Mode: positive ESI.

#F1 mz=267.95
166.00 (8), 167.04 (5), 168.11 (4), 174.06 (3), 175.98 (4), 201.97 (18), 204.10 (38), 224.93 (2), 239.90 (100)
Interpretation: Reads as inorganic or metal-containing ion. A better scan would help confirm this. (p = 0.78). Retention 5.6 min. Collision energy 35.

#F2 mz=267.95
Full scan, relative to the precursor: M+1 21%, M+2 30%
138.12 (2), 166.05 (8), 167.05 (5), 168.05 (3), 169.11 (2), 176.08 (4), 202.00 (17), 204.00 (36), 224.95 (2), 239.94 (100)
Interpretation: Reads as inorganic or metal-containing ion. A better scan would help confirm this. (p = 0.78). Retention 5.8 min. Collision energy 35.

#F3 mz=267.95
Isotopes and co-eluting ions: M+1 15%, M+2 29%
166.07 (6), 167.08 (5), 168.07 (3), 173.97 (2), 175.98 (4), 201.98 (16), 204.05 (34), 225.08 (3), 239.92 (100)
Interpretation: Reads as inorganic or metal-containing ion. (p = 0.80). Retention 5.8 min. Collision energy 35.

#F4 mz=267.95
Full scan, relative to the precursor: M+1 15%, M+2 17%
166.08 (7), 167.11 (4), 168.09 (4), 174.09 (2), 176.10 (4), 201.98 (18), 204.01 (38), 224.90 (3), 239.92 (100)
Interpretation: Reads as inorganic or metal-containing ion. A better scan would help confirm this. (p = 0.78). Retention 5.9 min. Collision energy 35.

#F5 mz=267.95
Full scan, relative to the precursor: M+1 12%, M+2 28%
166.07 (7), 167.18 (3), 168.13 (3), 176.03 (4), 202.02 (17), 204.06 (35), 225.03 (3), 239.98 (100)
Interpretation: Reads as inorganic or metal-containing ion. A better scan would help confirm this. (p = 0.78). Retention 5.7 min. Collision energy 35.

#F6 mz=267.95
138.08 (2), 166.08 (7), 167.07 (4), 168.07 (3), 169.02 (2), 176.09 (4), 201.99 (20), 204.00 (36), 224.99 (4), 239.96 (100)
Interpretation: Reads as inorganic or metal-containing ion. A better scan would help confirm this. (p = 0.78). Retention 5.5 min. Collision energy 35.

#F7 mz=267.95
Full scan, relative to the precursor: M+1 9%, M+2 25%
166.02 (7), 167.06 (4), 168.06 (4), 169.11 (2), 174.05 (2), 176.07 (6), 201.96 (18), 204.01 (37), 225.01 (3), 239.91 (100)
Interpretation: Reads as inorganic or metal-containing ion. A better scan would help confirm this. (p = 0.78). Retention 5.7 min. Collision energy 35.

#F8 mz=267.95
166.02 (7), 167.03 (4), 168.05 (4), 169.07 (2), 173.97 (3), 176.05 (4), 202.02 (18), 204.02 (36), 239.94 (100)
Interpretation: Reads as inorganic or metal-containing ion. A better scan would help confirm this. (p = 0.78). Retention 5.3 min. Collision energy 35.

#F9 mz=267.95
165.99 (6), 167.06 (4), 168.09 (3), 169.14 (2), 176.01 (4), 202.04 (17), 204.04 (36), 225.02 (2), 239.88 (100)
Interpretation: Reads as inorganic or metal-containing ion. A better scan would help confirm this. (p = 0.78). Retention 5.3 min. Collision energy 35.

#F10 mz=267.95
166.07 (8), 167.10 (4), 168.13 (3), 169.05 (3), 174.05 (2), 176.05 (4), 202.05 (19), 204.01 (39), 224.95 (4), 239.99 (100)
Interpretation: Reads as inorganic or metal-containing ion. A better scan would help confirm this. (p = 0.78). Retention 5.2 min. Collision energy 35.

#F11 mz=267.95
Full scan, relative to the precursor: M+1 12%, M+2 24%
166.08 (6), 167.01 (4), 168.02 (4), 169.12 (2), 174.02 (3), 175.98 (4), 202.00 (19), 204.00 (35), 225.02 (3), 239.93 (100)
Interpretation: Reads as inorganic or metal-containing ion. A better scan would help confirm this. (p = 0.78). Retention 5.9 min. Collision energy 35.

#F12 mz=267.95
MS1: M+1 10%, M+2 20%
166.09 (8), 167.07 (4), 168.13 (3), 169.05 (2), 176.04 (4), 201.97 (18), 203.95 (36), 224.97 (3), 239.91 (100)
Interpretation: Reads as inorganic or metal-containing ion. (p = 0.80). Retention 5.5 min. Collision energy 35.

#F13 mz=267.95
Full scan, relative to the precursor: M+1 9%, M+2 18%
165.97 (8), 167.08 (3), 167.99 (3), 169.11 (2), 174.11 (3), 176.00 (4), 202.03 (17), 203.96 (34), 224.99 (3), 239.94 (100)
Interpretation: Reads as inorganic or metal-containing ion. A better scan would help confirm this. (p = 0.78). Retention 5.6 min. Collision energy 35.

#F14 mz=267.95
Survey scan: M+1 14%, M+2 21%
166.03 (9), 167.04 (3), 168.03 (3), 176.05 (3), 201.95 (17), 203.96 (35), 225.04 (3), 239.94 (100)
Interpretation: Reads as inorganic or metal-containing ion. A better scan would help confirm this. (p = 0.78). Retention 6.0 min. Collision energy 35.

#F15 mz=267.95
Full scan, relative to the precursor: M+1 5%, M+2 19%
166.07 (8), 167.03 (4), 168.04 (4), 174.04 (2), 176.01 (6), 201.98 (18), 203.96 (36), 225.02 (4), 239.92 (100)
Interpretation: Reads as inorganic or metal-containing ion. (p = 0.80). Retention 5.6 min. Collision energy 35.

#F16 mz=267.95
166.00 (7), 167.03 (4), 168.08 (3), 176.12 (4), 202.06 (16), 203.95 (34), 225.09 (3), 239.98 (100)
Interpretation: Reads as inorganic or metal-containing ion. A better scan would help confirm this. (p = 0.78). Retention 5.3 min. Collision energy 35.

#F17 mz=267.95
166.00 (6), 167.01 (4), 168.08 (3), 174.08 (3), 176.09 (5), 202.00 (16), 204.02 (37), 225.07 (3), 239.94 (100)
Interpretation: Reads as inorganic or metal-containing ion. A better scan would help confirm this. (p = 0.77). Retention 5.4 min. Collision energy 35.

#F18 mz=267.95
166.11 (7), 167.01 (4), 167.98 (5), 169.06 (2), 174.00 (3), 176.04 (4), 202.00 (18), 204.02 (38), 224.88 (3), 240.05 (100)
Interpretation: Reads as inorganic or metal-containing ion. A better scan would help confirm this. (p = 0.78). Retention 5.2 min. Collision energy 35.

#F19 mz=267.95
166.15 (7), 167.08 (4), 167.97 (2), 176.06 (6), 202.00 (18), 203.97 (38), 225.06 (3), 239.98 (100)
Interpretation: Reads as inorganic or metal-containing ion. A better scan would help confirm this. (p = 0.78). Retention 5.4 min. Collision energy 35.

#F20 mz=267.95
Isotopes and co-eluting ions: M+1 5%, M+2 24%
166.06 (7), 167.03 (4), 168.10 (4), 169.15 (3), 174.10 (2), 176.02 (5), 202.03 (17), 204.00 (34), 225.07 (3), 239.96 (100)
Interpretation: Reads as inorganic or metal-containing ion. A better scan would help confirm this. (p = 0.78). Retention 5.1 min. Collision energy 35.

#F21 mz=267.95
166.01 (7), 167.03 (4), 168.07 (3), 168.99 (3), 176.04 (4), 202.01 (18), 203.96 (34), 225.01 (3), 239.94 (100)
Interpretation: Reads as inorganic or metal-containing ion. (p = 0.80). Retention 5.8 min. Collision energy 35.

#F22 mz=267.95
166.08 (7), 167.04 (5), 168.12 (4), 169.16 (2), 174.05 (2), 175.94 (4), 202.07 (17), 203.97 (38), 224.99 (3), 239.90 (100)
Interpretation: Reads as inorganic or metal-containing ion. (p = 0.80). Retention 5.9 min. Collision energy 35.

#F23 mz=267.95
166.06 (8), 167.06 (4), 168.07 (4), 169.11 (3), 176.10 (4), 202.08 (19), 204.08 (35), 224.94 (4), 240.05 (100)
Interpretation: Reads as inorganic or metal-containing ion. A better scan would help confirm this. (p = 0.78). Retention 5.8 min. Collision energy 35.

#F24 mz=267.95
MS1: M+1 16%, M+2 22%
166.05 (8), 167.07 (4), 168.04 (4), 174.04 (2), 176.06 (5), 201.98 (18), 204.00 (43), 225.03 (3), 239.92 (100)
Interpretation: Reads as inorganic or metal-containing ion. A better scan would help confirm this. (p = 0.78). Retention 5.6 min. Collision energy 35.

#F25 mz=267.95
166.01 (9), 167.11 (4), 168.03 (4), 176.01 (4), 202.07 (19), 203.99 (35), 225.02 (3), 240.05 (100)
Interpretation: Reads as inorganic or metal-containing ion. A better scan would help confirm this. (p = 0.78). Retention 5.1 min. Collision energy 35.

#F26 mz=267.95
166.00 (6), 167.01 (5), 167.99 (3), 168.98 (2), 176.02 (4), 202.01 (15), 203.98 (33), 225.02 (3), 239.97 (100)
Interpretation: Reads as inorganic or metal-containing ion. (p = 0.80). Retention 6.0 min. Collision energy 35.

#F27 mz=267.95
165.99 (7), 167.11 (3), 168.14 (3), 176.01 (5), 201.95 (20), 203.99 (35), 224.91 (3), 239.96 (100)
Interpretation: Reads as inorganic or metal-containing ion. A better scan would help confirm this. (p = 0.78). Retention 5.4 min. Collision energy 35.

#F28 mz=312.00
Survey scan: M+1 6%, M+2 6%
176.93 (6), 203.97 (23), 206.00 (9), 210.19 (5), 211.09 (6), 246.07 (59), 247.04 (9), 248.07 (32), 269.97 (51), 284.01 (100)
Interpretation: Reads as inorganic or metal-containing ion. A better scan would help confirm this. (p = 0.78). Retention 5.1 min. Collision energy 35.

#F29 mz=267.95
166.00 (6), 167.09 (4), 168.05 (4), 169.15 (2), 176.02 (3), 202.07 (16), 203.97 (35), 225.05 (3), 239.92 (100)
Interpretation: Reads as inorganic or metal-containing ion. A better scan would help confirm this. (p = 0.78). Retention 5.1 min. Collision energy 35.

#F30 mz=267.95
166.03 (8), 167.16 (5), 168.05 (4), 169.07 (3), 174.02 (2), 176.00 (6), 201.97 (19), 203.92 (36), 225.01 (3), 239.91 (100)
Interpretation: Reads as inorganic or metal-containing ion. (p = 0.80). Retention 5.5 min. Collision energy 35.

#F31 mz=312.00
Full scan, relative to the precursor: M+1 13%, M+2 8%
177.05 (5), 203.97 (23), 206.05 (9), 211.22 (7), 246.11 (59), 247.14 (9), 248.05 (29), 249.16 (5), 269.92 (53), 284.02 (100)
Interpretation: Reads as inorganic or metal-containing ion. A better scan would help confirm this. (p = 0.78). Retention 5.1 min. Collision energy 35.

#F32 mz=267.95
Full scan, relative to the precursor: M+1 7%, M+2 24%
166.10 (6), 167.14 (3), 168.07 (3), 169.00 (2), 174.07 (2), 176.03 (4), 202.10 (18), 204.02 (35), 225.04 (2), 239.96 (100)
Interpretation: Reads as inorganic or metal-containing ion. (p = 0.80). Retention 5.2 min. Collision energy 35.

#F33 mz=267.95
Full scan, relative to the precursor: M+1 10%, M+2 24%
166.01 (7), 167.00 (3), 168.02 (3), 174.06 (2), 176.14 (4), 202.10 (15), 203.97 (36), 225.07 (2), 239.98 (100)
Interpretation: Reads as inorganic or metal-containing ion. (p = 0.80). Retention 5.3 min. Collision energy 35.

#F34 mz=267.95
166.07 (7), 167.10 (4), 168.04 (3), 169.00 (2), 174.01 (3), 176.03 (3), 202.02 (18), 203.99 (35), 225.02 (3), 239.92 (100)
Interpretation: Reads as inorganic or metal-containing ion. A better scan would help confirm this. (p = 0.78). Retention 5.1 min. Collision energy 35.

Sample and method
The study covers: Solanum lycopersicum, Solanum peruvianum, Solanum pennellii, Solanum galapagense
MS platform: LTQ-FT (Thermo Fisher Scientific)
Sample metadata: tissue: fruit; cultivar: Furikoma; organism: Solanum lycopersicum
Study: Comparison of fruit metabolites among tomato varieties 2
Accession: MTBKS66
